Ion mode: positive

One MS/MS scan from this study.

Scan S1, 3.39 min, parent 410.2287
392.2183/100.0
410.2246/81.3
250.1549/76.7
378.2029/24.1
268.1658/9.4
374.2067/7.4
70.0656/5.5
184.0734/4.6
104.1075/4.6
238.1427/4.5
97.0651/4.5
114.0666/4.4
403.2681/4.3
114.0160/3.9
Neutral losses: H2O to 392.2183, CH4O to 378.2029. Ranked ion formulas (unconfirmed): C20H32N3O6+ (score 0.74, explains 89%). If right, neutral C20H31N3O6, [M+H]+. If C20H32N3O6+: assigned ions: 392.2183 C20H30N3O5+, 378.2029 C19H28N3O5+, 374.2067 C20H28N3O4+, 268.1658 C13H22N3O3+, 250.1549 C13H20N3O2+, 238.1427 C13H20NO3+, 114.0666 C4H8N3O+, 104.1075 C5H14NO+, 97.0651 C6H9O+, 70.0656 C4H8N+. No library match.
